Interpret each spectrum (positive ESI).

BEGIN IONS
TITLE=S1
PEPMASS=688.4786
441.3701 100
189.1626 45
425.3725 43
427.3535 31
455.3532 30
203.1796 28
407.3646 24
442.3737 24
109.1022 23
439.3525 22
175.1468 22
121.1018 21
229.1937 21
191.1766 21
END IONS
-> Fragments with one fitting formula: 109.1022 C8H13+. No formula scored well. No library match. Retention time: 12.9 min.

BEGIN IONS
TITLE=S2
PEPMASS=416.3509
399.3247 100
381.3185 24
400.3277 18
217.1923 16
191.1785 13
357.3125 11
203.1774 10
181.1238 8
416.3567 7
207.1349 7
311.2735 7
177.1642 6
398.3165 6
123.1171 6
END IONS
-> Precursor loses NH3 to 399.3247. Tentative formulas, best first: C27H46NO2+ (82% of fragment height). If C27H46NO2+: fragment formulas: 399.3247 C27H43O2+, 381.3185 C27H41O+, 357.3125 C25H41O+, 311.2735 C23H35+, 217.1923 C16H25+, 181.1238 C11H17O2+, 177.1642 C13H21+. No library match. Retention time: 13.0 min.

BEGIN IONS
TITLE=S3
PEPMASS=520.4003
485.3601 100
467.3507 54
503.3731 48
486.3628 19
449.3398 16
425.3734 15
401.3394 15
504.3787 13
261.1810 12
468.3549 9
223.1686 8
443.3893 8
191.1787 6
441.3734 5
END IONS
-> Ion C31H54NO5+, likely [M+NH4]+ of C31H50O5; structure open. (p = 0.81). Retention time: 12.9 min.
Annotated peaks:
  m/z 223.1686 C14H23O2+
  m/z 401.3394 C27H45O2+ (loss of C4H9NO3)
  m/z 425.3734 C30H49O+ (loss of CH5NO4)
  m/z 441.3734 C30H49O2+ (loss of CH5NO3)
  m/z 443.3893 C30H51O2+ (loss of CH3NO3)
  m/z 449.3398 C31H45O2+ (loss of H9NO3)
  m/z 467.3507 C31H47O3+ (loss of 2 H2O + NH3)
  m/z 485.3601 C31H49O4+ (loss of H2O + NH3)
  m/z 503.3731 C31H51O5+ (loss of NH3)

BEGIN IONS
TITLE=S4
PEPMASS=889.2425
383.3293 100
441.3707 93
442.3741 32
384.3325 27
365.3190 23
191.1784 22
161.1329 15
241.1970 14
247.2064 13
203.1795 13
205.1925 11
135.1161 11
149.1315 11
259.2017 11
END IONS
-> No formula scored well. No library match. Retention time: 12.9 min.

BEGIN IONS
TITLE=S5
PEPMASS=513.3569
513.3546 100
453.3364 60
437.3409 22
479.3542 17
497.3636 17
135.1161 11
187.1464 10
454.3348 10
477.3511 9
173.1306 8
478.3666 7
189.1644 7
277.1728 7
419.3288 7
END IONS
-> Tentative composition C32H49O5+. (p = 0.86). Retention time: 12.8 min.
Annotated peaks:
  m/z 173.1306 C13H17+
  m/z 187.1464 C14H19+
  m/z 419.3288 C30H43O+ (loss of C2H6O4)
  m/z 437.3409 C30H45O2+ (loss of C2H4O3)
  m/z 453.3364 C30H45O3+ (loss of C2H4O2)
  m/z 513.3546 precursor

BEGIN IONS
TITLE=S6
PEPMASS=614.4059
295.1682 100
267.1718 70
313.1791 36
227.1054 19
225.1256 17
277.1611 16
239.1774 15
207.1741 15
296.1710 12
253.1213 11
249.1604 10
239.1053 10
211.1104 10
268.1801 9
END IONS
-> Tentative formulas, best first: C36H56NO7+ (97% of fragment height). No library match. Retention time: 13.2 min.

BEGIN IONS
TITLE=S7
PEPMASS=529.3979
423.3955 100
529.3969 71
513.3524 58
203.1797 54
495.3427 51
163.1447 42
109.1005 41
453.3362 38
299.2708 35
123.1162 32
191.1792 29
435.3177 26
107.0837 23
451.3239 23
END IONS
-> No formula scored well. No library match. Retention time: 12.8 min.

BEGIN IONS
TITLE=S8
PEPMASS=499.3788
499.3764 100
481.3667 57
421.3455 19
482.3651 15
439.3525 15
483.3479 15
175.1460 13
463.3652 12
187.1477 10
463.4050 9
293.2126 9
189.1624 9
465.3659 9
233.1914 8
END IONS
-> Tentative composition C32H51O4+. (p = 0.81). Retention time: 13.0 min.
Annotated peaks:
  m/z 175.1460 C13H19+
  m/z 187.1477 C14H19+
  m/z 233.1914 C16H25O+
  m/z 293.2126 C18H29O3+
  m/z 421.3455 C30H45O+ (loss of C2H6O3)
  m/z 439.3525 C30H47O2+ (loss of C2H4O2)
  m/z 481.3667 C32H49O3+ (loss of H2O)
  m/z 483.3479 C31H47O4+ (loss of CH4)
  m/z 499.3764 precursor

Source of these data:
Source given for the study: eudicotyledons
Acquired on: Maxis II q-TOF
Preparation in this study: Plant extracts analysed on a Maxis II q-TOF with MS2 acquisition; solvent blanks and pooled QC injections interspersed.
Data set: Various plant parts
